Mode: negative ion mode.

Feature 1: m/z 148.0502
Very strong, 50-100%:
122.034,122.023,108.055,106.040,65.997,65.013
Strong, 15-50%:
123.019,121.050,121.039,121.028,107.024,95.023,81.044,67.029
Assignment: Neutral losses: HCN to 121.039, C2H2O to 106.040. Retention time: 1331 s. CE 35.

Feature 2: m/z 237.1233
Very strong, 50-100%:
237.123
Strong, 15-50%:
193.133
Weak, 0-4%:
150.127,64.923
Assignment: Ion formula probably C12H17N2O3-. A better scan would help confirm this. Retention time: 1334 s. CE 35.

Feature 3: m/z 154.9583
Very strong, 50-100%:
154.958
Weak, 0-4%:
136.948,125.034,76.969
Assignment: Likely inorganic or metal-containing ion. A better scan would help confirm this. (p = 0.78). Retention time: 1337 s. CE 35.

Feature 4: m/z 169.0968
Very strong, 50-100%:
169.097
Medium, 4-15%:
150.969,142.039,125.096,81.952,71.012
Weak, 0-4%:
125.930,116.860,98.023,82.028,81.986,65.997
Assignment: Ion formula probably C8H13N2O2-. This spectrum alone may not be enough to confirm it. Retention time: 1338 s. CE 35.

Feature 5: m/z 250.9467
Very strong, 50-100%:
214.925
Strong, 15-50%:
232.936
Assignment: Likely inorganic or metal-containing ion. (p = 0.80). Retention time: 1338 s. CE 35.

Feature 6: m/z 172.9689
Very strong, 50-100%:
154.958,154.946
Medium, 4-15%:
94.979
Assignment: Likely inorganic or metal-containing ion. (p = 0.80) The spectrum may be mixed. Retention time: 1341 s. CE 35.

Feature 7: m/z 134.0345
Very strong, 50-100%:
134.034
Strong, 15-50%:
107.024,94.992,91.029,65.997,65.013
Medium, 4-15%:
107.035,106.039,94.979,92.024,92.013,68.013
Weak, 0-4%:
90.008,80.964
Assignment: Neutral losses: HCN to 107.024, CO to 106.039, C2H2O to 92.024, HNCO to 91.029. Retention time: 1344 s. CE 35.

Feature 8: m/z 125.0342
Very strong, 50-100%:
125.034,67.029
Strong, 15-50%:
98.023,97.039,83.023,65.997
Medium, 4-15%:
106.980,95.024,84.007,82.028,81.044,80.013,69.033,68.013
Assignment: Neutral losses: HCN to 98.023, CO to 97.039, C2H2O to 83.023, HNCO to 82.028. Retention time: 1347 s. CE 35.

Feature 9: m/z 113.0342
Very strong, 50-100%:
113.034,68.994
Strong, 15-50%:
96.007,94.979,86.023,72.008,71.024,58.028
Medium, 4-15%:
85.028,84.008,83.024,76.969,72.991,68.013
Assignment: Neutral losses: NH3 to 96.007, HCN to 86.023, CH2O to 83.024, C2H2O to 71.024. Retention time: 1347 s. CE 35.

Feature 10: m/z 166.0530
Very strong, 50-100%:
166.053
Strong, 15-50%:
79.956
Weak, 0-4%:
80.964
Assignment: Likely inorganic or metal-containing ion. A better scan would help confirm this. (p = 0.78). Retention time: 1351 s. CE 35.

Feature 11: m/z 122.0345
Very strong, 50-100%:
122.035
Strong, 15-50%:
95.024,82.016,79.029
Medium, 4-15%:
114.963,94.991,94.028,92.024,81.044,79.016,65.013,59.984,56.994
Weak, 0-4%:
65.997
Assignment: Neutral losses: HCN to 95.024, CH2O to 92.024, HNCO to 79.029. Retention time: 1354 s. CE 35.

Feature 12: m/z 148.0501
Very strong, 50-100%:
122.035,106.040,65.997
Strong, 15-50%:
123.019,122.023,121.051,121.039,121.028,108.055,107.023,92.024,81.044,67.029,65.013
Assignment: Neutral losses: HCN to 121.039, C2H2O to 106.040. Retention time: 1357 s. CE 35.

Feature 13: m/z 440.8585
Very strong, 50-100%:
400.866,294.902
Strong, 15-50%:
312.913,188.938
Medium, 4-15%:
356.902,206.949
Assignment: Likely inorganic or metal-containing ion. (p = 0.80). Retention time: 1361 s. CE 35.

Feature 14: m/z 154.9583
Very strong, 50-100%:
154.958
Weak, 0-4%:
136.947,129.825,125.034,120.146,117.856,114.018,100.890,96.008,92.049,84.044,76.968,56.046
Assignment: Likely inorganic or metal-containing ion. A better scan would help confirm this. (p = 0.78) The spectrum may be mixed. Retention time: 1364 s. CE 35.

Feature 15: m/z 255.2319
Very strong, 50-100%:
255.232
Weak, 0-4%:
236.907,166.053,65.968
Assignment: Composition C16H31O2-; not identified further. Retention time: 1367 s. CE 35.

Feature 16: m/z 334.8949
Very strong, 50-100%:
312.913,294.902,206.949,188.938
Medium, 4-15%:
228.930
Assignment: Likely inorganic or metal-containing ion. (p = 0.80). Retention time: 1367 s. CE 35.

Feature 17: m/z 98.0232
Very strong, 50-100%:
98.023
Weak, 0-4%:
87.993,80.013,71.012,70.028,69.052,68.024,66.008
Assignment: Neutral losses: H2O to 80.013, HCN to 71.012, CO to 70.028. Retention time: 1371 s. CE 35.

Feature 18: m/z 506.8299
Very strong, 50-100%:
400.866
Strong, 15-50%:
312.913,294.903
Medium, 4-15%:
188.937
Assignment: Likely inorganic or metal-containing ion. (p = 0.80). Retention time: 1374 s. CE 35.

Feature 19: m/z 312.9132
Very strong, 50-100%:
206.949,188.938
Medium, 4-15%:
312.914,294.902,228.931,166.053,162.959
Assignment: Likely inorganic or metal-containing ion. (p = 0.80). Retention time: 1374 s. CE 35.

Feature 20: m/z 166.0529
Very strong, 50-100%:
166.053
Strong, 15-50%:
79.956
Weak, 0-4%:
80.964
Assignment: Likely inorganic or metal-containing ion. A better scan would help confirm this. (p = 0.78). Retention time: 1377 s. CE 35.

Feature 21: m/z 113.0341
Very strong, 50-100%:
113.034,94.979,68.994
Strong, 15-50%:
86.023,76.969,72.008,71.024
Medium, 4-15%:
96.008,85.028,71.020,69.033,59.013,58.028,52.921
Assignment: Neutral losses: NH3 to 96.008, HCN to 86.023, C2H2O to 71.024. Retention time: 1378 s. CE 35.

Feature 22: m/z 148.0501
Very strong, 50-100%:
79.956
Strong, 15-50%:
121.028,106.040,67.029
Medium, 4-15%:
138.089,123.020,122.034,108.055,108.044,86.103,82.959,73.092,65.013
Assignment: Neutral losses: C2H2O to 106.040. Retention time: 1381 s. CE 35.

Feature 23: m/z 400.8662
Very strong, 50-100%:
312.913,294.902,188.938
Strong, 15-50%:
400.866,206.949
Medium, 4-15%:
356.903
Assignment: Likely inorganic or metal-containing ion. (p = 0.80). Retention time: 1381 s. CE 35.

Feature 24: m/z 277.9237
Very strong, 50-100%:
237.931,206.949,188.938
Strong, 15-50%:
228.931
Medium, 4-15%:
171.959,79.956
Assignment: Likely inorganic or metal-containing ion. (p = 0.80). Retention time: 1391 s. CE 35.

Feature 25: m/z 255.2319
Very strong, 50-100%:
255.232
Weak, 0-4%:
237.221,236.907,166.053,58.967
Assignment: Ion formula probably C16H31O2-. Retention time: 1394 s. CE 35.

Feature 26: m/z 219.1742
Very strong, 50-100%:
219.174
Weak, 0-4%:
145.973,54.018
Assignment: Ion formula probably C15H23O-. A better scan would help confirm this. Retention time: 1397 s. CE 35.

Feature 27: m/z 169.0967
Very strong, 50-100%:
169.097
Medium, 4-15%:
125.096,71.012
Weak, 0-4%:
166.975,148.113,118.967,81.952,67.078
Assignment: Ion formula probably C8H13N2O2-. This spectrum alone may not be enough to confirm it. Retention time: 1398 s. CE 35.

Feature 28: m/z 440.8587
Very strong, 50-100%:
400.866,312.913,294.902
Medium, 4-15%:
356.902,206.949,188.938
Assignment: Likely inorganic or metal-containing ion. (p = 0.80). Retention time: 1398 s. CE 35.

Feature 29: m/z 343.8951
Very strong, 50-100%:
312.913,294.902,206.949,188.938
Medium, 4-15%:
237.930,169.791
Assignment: Likely inorganic or metal-containing ion. (p = 0.80). Retention time: 1401 s. CE 35.

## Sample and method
Organism: Mus musculus
Acquired on: Thermo Q Exactive Orbitrap
Genotype: Akita (diabetic dam)
Material: placenta
Method: HILIC, polarity switching, 13C-glucose tracing
Sample: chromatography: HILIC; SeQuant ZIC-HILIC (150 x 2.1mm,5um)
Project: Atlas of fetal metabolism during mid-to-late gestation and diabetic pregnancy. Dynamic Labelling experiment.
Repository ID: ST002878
